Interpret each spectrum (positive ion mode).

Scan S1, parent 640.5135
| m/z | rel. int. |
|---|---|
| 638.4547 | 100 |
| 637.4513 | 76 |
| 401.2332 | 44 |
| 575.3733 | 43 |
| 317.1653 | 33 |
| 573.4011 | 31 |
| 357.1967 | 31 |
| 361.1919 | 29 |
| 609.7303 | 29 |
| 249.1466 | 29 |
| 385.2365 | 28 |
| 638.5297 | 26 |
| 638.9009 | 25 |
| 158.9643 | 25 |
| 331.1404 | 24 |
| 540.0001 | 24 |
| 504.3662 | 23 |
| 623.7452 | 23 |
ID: Ion formula probably C37H70NO7+. Retention time: 8.3 min.

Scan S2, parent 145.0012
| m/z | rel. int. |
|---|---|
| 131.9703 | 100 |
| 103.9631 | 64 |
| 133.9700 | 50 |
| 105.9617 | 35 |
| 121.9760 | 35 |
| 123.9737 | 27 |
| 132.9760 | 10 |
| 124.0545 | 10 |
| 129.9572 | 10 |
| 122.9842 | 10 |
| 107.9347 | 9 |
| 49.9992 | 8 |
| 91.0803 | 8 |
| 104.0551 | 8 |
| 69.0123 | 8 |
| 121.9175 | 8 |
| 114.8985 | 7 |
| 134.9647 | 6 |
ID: Reads as inorganic or metal-containing ion. (p = 0.65). Retention time: 9.1 min.

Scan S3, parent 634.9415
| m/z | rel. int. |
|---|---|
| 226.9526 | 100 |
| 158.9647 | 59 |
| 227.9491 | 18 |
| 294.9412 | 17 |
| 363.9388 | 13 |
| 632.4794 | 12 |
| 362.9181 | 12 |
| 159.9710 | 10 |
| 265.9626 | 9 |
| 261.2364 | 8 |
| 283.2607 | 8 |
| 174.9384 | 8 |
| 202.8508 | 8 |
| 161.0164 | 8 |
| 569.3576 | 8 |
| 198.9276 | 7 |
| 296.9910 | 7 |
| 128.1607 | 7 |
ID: Reads as inorganic or metal-containing ion. (p = 0.65). Retention time: 9.6 min.

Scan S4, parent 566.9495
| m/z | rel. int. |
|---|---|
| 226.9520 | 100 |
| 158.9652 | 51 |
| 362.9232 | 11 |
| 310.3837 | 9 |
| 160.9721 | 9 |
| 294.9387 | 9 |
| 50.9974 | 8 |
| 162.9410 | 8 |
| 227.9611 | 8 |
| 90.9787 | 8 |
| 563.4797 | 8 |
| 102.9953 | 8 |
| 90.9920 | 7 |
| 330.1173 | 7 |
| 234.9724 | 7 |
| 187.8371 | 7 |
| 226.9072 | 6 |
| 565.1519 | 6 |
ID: Reads as inorganic or metal-containing ion. (p = 0.65). Retention time: 9.6 min.

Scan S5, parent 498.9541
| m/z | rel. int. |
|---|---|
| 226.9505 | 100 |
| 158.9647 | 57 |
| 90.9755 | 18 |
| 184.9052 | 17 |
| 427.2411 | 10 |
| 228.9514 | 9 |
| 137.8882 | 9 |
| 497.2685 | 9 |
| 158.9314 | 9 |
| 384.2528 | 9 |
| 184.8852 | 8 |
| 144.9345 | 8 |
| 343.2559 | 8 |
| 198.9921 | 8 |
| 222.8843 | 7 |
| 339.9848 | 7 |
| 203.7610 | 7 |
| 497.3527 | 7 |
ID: Reads as inorganic or metal-containing ion. (p = 0.65). Retention time: 9.6 min.

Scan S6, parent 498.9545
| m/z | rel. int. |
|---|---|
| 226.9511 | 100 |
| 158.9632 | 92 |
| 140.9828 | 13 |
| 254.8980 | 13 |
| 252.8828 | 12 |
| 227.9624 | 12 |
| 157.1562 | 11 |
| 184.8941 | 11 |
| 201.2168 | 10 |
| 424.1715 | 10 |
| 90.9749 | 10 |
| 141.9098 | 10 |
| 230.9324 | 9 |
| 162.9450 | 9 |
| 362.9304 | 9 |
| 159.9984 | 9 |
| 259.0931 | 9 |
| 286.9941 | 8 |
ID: Reads as inorganic or metal-containing ion. (p = 0.65). Retention time: 9.6 min.

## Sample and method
Source given for the study: LapTop
Mass spectrometer: maXis
Study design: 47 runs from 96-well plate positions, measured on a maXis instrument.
Dataset: LapTop v2
Repository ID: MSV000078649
